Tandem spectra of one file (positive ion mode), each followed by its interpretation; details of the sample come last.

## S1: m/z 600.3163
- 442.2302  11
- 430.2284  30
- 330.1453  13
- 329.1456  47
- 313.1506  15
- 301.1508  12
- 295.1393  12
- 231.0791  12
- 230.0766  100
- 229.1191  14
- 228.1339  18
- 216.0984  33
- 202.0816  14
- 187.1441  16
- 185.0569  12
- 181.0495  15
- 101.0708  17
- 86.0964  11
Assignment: Low-mass fragments fit 101.0708 C4H9N2O+, 86.0964 C5H12N+. No confident formula. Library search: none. RT 4.0 min.

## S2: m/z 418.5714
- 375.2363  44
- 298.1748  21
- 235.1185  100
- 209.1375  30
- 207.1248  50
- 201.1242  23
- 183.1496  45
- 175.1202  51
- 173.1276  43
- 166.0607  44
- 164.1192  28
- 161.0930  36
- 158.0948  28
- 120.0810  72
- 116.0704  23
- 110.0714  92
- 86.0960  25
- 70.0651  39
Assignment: Low-mass fragments fit 120.0810 C8H10N+, 116.0704 C5H10NO2+, 110.0714 C5H8N3+, 86.0960 C5H12N+, 70.0651 C4H8N+. Possible markers: 120.0810 (phenylalanine immonium), 110.0714 (histidine immonium), 86.0960 (leucine or isoleucine immonium). No confident formula. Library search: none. RT 4.0 min.

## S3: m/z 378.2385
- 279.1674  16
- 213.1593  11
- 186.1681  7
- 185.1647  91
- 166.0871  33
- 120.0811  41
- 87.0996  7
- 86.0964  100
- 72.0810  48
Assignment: [M+H]+ of C20H31N3O4; a weak lead is Val-Ile-Phe, CCC(C)C(NC(=O)C(N)C(C)C)C(=O)NC(Cc1ccccc1)C(=O)O or something close to it. Class: Polypeptides. RT 4.0 min.
Peaks:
  213.1593 C11H21N2O2+
  185.1647 C10H21N2O+
  166.0871 C9H12NO2+
  120.0811 C8H10N+
  86.0964 C5H12N+
  72.0810 C4H10N+
Ranked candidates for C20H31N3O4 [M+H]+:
  Val-Leu-Phe, CC(C)CC(NC(=O)C(N)C(C)C)C(=O)NC(Cc1ccccc1)C(=O)O (0.19)
  Val-Ile-Phe, CCC(C)C(NC(=O)C(N)C(C)C)C(=O)NC(Cc1ccccc1)C(=O)O (0.08)
  something else (0.73)

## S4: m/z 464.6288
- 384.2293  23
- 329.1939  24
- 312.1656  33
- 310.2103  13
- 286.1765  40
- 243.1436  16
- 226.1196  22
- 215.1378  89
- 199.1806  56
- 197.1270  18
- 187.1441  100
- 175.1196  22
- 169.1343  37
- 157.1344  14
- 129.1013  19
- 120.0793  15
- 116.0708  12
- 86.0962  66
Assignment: Low-mass fragments fit 116.0708 C5H10NO2+, 86.0962 C5H12N+. Possible markers: 86.0962 (leucine or isoleucine immonium). No confident formula. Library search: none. RT 4.0 min.

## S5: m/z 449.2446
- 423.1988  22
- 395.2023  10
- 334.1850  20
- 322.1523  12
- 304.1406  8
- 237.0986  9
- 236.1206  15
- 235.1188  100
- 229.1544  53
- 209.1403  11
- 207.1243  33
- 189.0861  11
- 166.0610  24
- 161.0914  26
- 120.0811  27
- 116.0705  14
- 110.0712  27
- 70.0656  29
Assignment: Reads as magnesium adduct ion (MgC17H37N4O8+). RT 4.0 min.

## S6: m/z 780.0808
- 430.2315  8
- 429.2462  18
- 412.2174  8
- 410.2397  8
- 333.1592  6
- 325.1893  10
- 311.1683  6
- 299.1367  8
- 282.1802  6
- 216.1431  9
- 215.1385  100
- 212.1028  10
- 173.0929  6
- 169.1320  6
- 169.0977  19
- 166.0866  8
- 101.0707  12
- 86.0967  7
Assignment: Low-mass fragments fit 169.0977 C8H13N2O2+, 166.0866 C9H12NO2+, 101.0707 C4H9N2O+, 86.0967 C5H12N+. No confident formula. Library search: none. RT 4.1 min.

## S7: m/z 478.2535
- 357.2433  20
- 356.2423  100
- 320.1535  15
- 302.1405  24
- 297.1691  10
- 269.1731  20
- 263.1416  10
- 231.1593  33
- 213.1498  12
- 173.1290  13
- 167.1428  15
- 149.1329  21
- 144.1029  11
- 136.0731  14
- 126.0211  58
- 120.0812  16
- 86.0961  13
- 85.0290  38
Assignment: Low-mass fragments fit 173.1290 C8H17N2O2+, 167.1428 C11H19O+, 149.1329 C11H17+, 120.0812 C8H10N+, 86.0961 C5H12N+, 85.0290 C4H5O2+. Possible markers: 120.0812 (phenylalanine immonium). No confident formula. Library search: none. RT 4.1 min.

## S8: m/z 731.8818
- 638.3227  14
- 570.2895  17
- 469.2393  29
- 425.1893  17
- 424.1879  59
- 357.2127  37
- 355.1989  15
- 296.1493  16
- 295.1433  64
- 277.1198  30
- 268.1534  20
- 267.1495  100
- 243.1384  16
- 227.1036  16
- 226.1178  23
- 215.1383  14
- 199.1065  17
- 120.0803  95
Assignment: Low-mass fragments fit 120.0803 C8H10N+. Possible markers: 120.0803 (phenylalanine immonium). No confident formula. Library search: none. RT 4.1 min.

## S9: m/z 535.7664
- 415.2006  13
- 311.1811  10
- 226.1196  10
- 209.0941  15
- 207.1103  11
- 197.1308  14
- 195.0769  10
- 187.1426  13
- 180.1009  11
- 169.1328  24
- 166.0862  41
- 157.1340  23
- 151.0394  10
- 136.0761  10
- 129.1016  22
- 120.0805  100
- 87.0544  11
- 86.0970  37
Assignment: Low-mass fragments fit 157.1340 C8H17N2O+, 136.0761 C8H10NO+, 120.0805 C8H10N+, 86.0970 C5H12N+. Possible markers: 120.0805 (phenylalanine immonium), 86.0970 (leucine or isoleucine immonium). No confident formula. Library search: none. RT 4.1 min.

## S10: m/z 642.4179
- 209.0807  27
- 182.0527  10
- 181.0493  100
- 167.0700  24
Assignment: The ion is C30H56N7O8+. A better scan would help confirm this. RT 4.1 min.
Peaks:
  209.0807 C11H13O4+
  181.0493 C9H9O4+
  167.0700 C9H11O3+

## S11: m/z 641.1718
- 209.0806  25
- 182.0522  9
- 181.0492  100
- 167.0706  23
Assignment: Ion formula probably C28H33O17+. RT 4.2 min.
Peaks:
  209.0806 C11H13O4+
  181.0492 C9H9O4+
  167.0706 C9H11O3+

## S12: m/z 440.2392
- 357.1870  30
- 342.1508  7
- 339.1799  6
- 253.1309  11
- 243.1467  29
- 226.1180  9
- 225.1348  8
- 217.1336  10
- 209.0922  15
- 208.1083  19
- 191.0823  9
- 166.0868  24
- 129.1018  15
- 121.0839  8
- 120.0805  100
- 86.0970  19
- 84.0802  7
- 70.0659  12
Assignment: Low-mass fragments fit 166.0868 C9H12NO2+, 120.0805 C8H10N+, 86.0970 C5H12N+, 84.0802 C5H10N+. Possible markers: 120.0805 (phenylalanine immonium), 86.0970 (leucine or isoleucine immonium). Ranked ion formulas (unconfirmed): C21H34N3O7+, score 0.21. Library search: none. RT 4.2 min.

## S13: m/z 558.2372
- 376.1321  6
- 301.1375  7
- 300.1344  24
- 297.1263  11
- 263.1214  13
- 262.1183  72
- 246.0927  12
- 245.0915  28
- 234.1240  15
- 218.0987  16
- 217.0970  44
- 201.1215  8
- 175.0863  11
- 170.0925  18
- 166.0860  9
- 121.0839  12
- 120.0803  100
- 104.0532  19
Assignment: [M+H]+ of C27H35N5O6S; probably CSCCC(NC(=O)C(CC(N)=O)NC(=O)C(N)Cc1ccccc1)C(=O)NC(Cc1ccccc1)C(=O)O or a near isomer. Class: Polypeptides. RT 4.2 min.
Peaks:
  297.1263 C14H21N2O3S+
  262.1183 C13H16N3O3+
  234.1240 C12H16N3O2+
  217.0970 C12H13N2O2+
  175.0863 C10H11N2O+
  170.0925 C7H12N3O2+
  166.0860 C9H12NO2+
  120.0803 C8H10N+
  104.0532 C4H10NS+
Ranked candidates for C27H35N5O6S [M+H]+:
  CSCCC(NC(=O)C(CC(N)=O)NC(=O)C(N)Cc1ccccc1)C(=O)NC(Cc1ccccc1)C(=O)O (0.74)
  something else (0.26)

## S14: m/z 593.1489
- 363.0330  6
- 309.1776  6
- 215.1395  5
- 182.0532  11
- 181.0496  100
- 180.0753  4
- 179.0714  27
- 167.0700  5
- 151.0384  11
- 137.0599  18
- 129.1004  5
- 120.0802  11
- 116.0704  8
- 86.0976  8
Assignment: Low-mass fragments fit 137.0599 C8H9O2+, 120.0802 C8H10N+, 116.0704 C5H10NO2+. No confident formula. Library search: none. RT 4.2 min.

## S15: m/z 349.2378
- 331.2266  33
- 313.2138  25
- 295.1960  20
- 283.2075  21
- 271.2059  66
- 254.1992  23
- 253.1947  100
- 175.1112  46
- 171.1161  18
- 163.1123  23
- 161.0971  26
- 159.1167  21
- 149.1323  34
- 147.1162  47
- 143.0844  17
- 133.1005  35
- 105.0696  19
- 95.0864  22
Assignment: Ion C21H33O4+, likely [M+H]+ of C21H32O4; structure open. RT 4.3 min.
Peaks:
  331.2266 C21H31O3+ (H2O lost)
  271.2059 C19H27O+ (C2H6O3 lost)
  253.1947 C19H25+ (C2H8O4 lost)
  175.1112 C12H15O+
  171.1161 C13H15+
  163.1123 C11H15O+
  159.1167 C12H15+
  149.1323 C11H17+
  147.1162 C11H15+
  133.1005 C10H13+
  105.0696 C8H9+
  95.0864 C7H11+
Ranked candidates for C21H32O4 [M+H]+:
  CC(=O)C1(O)CCC2C3CCC4CC(O)CCC4(C)C3C(=O)CC21C (0.44)
  Alfadolone, CC12CC(=O)C3C(CCC4CC(O)CCC43C)C1CCC2C(=O)CO (0.30)
  CC(=O)C1(O)CCC2C3CC(=O)C4CC(O)CCC4(C)C3CCC21C (0.06)
  something else (0.20)

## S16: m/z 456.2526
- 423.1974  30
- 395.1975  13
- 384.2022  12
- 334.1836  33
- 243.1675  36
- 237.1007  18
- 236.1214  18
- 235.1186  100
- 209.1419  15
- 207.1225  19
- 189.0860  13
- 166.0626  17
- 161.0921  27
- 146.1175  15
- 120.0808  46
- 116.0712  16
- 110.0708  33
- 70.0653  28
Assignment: Low-mass fragments fit 161.0921 C6H13N2O3+, 146.1175 C7H16NO2+, 120.0808 C8H10N+, 116.0712 C5H10NO2+, 110.0708 C5H8N3+, 70.0653 C4H8N+. Possible markers: 120.0808 (phenylalanine immonium), 110.0708 (histidine immonium), 70.0653 (proline immonium). No confident formula. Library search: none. RT 4.3 min.

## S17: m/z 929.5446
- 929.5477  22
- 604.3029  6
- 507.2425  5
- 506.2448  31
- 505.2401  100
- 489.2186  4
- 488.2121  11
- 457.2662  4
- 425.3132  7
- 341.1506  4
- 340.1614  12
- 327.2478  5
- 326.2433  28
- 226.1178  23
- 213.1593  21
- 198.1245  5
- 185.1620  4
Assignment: Ion C45H73N10O11+, likely [M+H]+ of C45H72N10O11; structure open. RT 4.3 min.
Peaks:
  929.5477 C45H73N10O11+ (precursor)
  326.2433 C17H32N3O3+
  226.1178 C10H16N3O3+
  213.1593 C11H21N2O2+
  198.1245 C9H16N3O2+

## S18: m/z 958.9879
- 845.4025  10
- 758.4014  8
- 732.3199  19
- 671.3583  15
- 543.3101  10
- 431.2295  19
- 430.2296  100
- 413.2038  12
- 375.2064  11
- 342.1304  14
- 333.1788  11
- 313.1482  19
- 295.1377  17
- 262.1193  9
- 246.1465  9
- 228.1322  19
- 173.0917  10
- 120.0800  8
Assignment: Low-mass fragments fit 173.0917 C7H13N2O3+. No confident formula. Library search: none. RT 4.3 min.

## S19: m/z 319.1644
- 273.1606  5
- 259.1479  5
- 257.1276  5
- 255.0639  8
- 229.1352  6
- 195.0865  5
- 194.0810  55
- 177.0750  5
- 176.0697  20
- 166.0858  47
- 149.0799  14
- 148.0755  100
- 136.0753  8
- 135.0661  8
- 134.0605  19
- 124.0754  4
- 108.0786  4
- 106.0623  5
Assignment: Ion C17H23N2O4+, likely [M+H]+ of C17H22N2O4; structure open. RT 4.4 min.
Peaks:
  273.1606 C16H21N2O2+ (CH2O2 lost)
  257.1276 C15H17N2O2+ (C2H6O2 lost)
  194.0810 C10H12NO3+
  176.0697 C10H10NO2+
  166.0858 C9H12NO2+
  148.0755 C9H10NO+
  136.0753 C8H10NO+
  134.0605 C8H8NO+
  124.0754 C7H10NO+

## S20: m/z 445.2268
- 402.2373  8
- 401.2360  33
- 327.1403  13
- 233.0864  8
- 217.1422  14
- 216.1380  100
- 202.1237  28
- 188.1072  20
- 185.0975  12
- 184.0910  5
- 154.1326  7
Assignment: Precursor loses CO2 to 401.2360. Ranked ion formulas (unconfirmed): C23H33N4O3S+, score 0.09. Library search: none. RT 4.5 min.

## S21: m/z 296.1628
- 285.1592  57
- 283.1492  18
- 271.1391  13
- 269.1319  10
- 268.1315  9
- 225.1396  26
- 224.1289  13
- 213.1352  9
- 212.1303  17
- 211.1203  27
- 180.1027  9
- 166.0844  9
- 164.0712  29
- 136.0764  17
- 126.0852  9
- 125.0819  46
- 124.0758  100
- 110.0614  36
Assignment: Low-mass fragments fit 124.0758 C7H10NO+. No confident formula. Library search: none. RT 4.5 min.

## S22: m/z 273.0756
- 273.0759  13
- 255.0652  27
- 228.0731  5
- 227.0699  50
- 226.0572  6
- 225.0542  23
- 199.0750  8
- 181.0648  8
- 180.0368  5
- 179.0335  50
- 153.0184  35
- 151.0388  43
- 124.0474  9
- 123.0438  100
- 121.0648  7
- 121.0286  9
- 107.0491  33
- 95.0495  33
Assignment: [M+H]+ of C15H12O5; best candidate, uncertain: BIDD:ER0071, O=C1c2c(O)cc(O)cc2OCC1c1ccc(O)cc1. Class: Isoflavonoids. RT 4.7 min.
Peaks:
  273.0759 C15H13O5+ (precursor)
  255.0652 C15H11O4+ (H2O lost)
  227.0699 C14H11O3+ (CH2O2 lost)
  225.0542 C14H9O3+ (CH4O2 lost)
  199.0750 C13H11O2+ (C2H2O3 lost)
  181.0648 C13H9O+ (C2H4O4 lost)
  179.0335 C9H7O4+ (C6H6O lost)
  153.0184 C7H5O4+
  151.0388 C8H7O3+
  123.0438 C7H7O2+
  121.0648 C8H9O+
  121.0286 C7H5O2+
  107.0491 C7H7O+
  95.0495 C6H7O+
Ranked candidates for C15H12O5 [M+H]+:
  BIDD:ER0071, O=C1c2c(O)cc(O)cc2OCC1c1ccc(O)cc1 (0.51)
  6-Hydroxydihydrodaidzein, O=C1c2cc(O)c(O)cc2OCC1c1ccc(O)cc1 (0.18)
  8-Hydroxydihydrodaidzein, O=C1c2ccc(O)c(O)c2OCC1c1ccc(O)cc1 (0.05)
  7,8-dihydroxy-3-(4-hydroxyphenyl)-3,4-dihydrochromen-2-one, O=C1Oc2c(ccc(O)c2O)CC1c1ccc(O)cc1 (0.04)
  something else (0.22)

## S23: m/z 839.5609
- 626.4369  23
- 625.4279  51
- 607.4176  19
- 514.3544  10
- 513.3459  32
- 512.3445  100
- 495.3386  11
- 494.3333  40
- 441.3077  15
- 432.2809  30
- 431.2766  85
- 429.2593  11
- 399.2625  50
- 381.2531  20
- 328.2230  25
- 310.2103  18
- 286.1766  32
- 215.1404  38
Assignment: Ion formula probably C48H80NaO10+. A better scan would help confirm this. RT 4.7 min.
Peaks:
  625.4279 C33H62NaO9+
  607.4176 C33H60NaO8+
  431.2766 C24H40NaO5+
  429.2593 C33H33+
  215.1404 C13H20NaO+

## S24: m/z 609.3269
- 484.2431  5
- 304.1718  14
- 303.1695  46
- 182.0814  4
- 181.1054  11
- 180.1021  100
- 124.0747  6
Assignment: Ion C33H45N4O7+, likely [M+H]+ of C33H44N4O7; structure open. RT 4.9 min.
Peaks:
  484.2431 C26H34N3O6+
  303.1695 C17H23N2O3+
  182.0814 C9H12NO3+
  180.1021 C10H14NO2+
Ranked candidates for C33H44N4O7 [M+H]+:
  CCC1=C(C)C(Cc2[nH]c(Cc3[nH]c(CC4NC(=O)C(C)=C4CCO)c(C)c3CCC(=O)O)c(CCC(=O)O)c2C)NC1=O (0.30)
  CC=C1C(=O)NC(Cc2[nH]c(Cc3[nH]c(=CC4NC(=O)C(C)C4CC)c(=CO)c3CCC(=O)O)c(CCC(=O)O)c2C)C1C (0.04)
  CCC1C(=O)NC(Cc2[nH]c(Cc3[nH]c(C=C4NC(=O)C(C)C4CC)c(C)c3CCC(=O)O)c(CCC(=O)O)c2C)C1=CO (0.04)
  something else (0.62)

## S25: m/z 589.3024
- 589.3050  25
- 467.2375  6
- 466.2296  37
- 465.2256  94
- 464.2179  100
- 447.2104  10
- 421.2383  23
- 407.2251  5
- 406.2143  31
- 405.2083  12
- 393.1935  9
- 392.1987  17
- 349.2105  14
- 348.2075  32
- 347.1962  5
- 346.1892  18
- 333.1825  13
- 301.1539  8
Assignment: Ion C33H41N4O6+, likely [M+H]+ of C33H40N4O6; structure open. RT 5.1 min.
Peaks:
  589.3050 C33H41N4O6+ (precursor)
  464.2179 C26H30N3O5+
  405.2083 C29H27NO+•
  348.2075 C22H26N3O+
  347.1962 C19H27N2O4+
  346.1892 C19H26N2O4+•
  333.1825 C21H23N3O+•
  301.1539 C17H21N2O3+
Ranked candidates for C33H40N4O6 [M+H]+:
  CC=C1C(=CC2=NC(=Cc3[nH]c(CC4NC(=O)C(CC)=C4C)c(C)c3CCC(=O)O)C(CCC(=O)O)=C2C)NC(=O)C1C (in silico) (0.13)
  something else (0.87)

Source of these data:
Organism: Acinonyx jubatus
Instrument: maXis
Sample: material: feces; method: C18 positive ESI maXis; treatment: original diet (Special Beef); health: healthy
Data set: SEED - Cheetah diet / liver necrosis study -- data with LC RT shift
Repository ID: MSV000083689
